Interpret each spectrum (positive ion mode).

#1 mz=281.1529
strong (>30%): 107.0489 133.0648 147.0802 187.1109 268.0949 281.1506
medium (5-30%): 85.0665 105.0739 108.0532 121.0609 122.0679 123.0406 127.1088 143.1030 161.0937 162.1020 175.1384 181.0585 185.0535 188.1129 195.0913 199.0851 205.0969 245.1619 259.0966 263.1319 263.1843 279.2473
Ion formula C19H21O2+; adduct and structure open. A better scan would help confirm this. It comes off at 3.0 min.

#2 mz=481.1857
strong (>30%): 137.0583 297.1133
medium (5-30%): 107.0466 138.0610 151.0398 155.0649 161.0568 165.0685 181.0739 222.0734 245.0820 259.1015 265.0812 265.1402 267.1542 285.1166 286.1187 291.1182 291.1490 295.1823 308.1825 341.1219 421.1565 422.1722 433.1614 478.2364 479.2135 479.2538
Best ion formula, uncertain: C27H29O8+. A better scan would help confirm this. It comes off at 2.9 min.

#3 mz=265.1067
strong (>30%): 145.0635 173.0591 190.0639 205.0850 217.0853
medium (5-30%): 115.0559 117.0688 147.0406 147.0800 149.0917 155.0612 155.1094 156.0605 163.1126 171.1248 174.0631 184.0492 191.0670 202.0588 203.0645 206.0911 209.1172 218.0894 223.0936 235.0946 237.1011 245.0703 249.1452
Ion formula C14H17O5+; adduct and structure open. A better scan would help confirm this. It comes off at 2.9 min.
Peak assignments: 117.0688: C9H9+; 147.0800: C10H11O+; 173.0591: C11H9O2+; 205.0850: C12H13O3+; 209.1172: C12H17O3+; 217.0853: C13H13O3+

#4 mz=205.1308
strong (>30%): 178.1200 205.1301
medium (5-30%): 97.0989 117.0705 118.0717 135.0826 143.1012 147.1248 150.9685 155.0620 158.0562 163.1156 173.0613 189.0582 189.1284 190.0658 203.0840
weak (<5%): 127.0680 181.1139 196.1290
Ion formula C10H18N2NaO+; adduct and structure open. A better scan would help confirm this. It comes off at 3.0 min.

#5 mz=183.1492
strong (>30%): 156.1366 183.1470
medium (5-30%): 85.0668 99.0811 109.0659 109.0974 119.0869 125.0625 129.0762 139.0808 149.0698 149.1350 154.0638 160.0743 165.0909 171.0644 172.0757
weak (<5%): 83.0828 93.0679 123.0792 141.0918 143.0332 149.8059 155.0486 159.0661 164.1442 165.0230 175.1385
Ion formula C10H19N2O+; adduct and structure open. A better scan would help confirm this. Much of the strong signal is not assigned to this ion. It comes off at 3.0 min.

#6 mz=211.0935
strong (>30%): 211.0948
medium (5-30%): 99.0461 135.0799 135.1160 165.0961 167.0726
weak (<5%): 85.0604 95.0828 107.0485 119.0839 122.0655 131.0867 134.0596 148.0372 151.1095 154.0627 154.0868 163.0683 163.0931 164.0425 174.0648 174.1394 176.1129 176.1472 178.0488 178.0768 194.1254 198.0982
Best ion formula, uncertain: C9H16NaO4+. A better scan would help confirm this. It comes off at 2.9 min.

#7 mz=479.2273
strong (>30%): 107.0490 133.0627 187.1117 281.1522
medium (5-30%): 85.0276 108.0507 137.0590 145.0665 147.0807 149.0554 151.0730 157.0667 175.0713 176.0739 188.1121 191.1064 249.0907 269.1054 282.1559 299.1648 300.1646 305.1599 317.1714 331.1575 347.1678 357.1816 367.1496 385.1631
Likely formula C25H34O9 ([M+H]+, ion C25H35O9+). It comes off at 3.0 min.
Candidates for C25H34O9 [M+H]+, with the chance of each: OCC1OC(OC(CCc2ccc(O)cc2)CC(O)CCc2ccc(O)cc2)C(O)C(O)C1O: 0.13; other: 0.87
Peak assignments: 85.0276: C4H5O2+; 107.0490: C7H7O+; 137.0590: C8H9O2+; 147.0807: C10H11O+; 187.1117: C13H15O+; 191.1064: C12H15O2+; 249.0907: C17H13O2+; 281.1522: C19H21O2+; 299.1648: C19H23O3+; 305.1599: C14H25O7+; 385.1631: C22H25O6+

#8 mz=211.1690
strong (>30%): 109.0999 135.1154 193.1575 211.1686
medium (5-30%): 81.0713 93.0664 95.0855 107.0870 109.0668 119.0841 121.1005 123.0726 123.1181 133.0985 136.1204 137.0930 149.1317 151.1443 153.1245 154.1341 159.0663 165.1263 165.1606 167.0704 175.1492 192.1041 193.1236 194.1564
Ion formula C13H23O2+; adduct and structure open. A better scan would help confirm this. It comes off at 3.0 min.

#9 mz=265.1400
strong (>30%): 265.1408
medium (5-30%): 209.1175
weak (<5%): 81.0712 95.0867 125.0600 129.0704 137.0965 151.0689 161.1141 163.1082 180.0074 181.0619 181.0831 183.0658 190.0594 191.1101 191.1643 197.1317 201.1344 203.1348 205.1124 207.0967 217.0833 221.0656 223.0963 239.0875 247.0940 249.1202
Best ion formula, uncertain: C13H22NaO4+. A better scan would help confirm this. It comes off at 2.9 min.

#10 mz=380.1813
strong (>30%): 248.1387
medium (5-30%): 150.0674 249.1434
[M+H]+ of C18H25N3O6, probably CCCCCC(=O)Cc1cnc2ccn(C3OC(CO)C(O)C3O)c(=O)n12. Class: Pyrimidine nucleosides. It comes off at 3.0 min.
Candidates for C18H25N3O6 [M+H]+, with the chance of each: CCCCCC(=O)Cc1cnc2ccn(C3OC(CO)C(O)C3O)c(=O)n12: 0.76; other: 0.24
Peak assignments: 248.1387: C13H18N3O2+ (piece *n1ccc2ncc(CC(=O)CCCCC)n2c1=O)

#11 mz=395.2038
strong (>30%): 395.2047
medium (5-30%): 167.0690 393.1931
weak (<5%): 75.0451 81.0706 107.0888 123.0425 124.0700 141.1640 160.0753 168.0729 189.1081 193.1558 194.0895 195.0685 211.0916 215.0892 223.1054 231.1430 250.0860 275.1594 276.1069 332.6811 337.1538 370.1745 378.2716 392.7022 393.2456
Ion formula C19H32NaO7+; adduct and structure open. Another ion of the same compound would help confirm this. It comes off at 3.0 min.

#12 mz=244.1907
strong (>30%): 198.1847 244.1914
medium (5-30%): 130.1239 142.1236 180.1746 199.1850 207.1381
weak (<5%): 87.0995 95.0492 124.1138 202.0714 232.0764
Likely formula C13H25NO3 ([M+H]+, ion C13H26NO3+). A better scan would help confirm this. It comes off at 2.9 min.
Peak assignments: 180.1746: C12H22N+; 198.1847: C12H24NO+; 244.1914: precursor

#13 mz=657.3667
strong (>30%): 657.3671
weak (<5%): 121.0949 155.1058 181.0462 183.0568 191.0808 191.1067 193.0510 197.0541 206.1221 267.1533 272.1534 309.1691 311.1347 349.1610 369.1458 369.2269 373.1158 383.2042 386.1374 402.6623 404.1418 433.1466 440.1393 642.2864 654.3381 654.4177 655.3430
Best ion formula, uncertain: C28H58NaO15+. Another ion of the same compound would help confirm this. It comes off at 2.9 min.

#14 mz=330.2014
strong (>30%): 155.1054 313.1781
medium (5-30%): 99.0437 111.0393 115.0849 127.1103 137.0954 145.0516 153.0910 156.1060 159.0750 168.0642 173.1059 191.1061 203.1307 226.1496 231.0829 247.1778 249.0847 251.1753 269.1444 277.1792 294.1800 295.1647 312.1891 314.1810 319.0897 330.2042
Best ion formula, uncertain: C15H28N3O5+. It comes off at 3.0 min.
Candidates for C15H27N3O5 [M+H]+, with the chance of each: 5-(carbamoylamino)-2-(8-oxononanoylamino)pentanoic acid, CC(=O)CCCCCCC(=O)NC(CCCNC(N)=O)C(=O)O: 0.38; other: 0.62
Peak assignments: 99.0437: C5H7O2+; 137.0954: C9H13O+; 153.0910: C9H13O2+; 168.0642: C8H10NO3+; 191.1061: C12H15O2+; 251.1753: C14H23N2O2+; 294.1800: C15H24N3O3+; 295.1647: C15H23N2O4+; 330.2042: precursor

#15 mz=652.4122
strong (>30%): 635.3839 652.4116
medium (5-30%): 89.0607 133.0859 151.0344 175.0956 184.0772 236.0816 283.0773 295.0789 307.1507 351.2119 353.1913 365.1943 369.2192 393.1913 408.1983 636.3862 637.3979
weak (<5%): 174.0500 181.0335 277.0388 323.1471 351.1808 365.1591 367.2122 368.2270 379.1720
Ion formula C28H62NO15+; adduct and structure open. A better scan would help confirm this. It comes off at 2.9 min.

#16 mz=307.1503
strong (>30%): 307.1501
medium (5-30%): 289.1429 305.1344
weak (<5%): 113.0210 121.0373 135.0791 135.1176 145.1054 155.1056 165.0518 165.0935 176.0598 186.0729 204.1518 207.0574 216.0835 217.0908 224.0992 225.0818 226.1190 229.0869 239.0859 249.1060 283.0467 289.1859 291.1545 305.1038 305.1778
Best ion formula, uncertain: C15H24NaO5+. A better scan would help confirm this. It comes off at 2.9 min.

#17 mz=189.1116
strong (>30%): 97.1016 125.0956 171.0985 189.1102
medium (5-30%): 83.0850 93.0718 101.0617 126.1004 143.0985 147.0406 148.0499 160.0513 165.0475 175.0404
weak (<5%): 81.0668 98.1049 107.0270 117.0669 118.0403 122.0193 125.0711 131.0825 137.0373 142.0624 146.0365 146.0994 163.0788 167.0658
Neutral losses: CH2O2 + H2O to 125.0956. By mass alone: 97.1016 C7H13+, 83.0850 C6H11+. It comes off at 2.9 min.

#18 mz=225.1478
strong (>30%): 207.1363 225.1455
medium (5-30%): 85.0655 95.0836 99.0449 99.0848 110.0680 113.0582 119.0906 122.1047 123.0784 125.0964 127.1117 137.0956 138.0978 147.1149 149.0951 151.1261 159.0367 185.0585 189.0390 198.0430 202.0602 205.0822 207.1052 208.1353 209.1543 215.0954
Neutral losses: H2O to 207.1363. By mass alone: 127.1117 C8H15O+, 125.0964 C8H13O+. It comes off at 2.9 min.

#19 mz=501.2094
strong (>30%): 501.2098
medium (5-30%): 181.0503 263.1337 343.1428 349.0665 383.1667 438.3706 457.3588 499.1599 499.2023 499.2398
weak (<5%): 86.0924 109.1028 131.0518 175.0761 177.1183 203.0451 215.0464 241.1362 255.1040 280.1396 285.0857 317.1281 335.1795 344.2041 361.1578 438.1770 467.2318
Ion formula C25H34NaO9+; adduct and structure open. Another ion of the same compound would help confirm this. It comes off at 3.0 min.
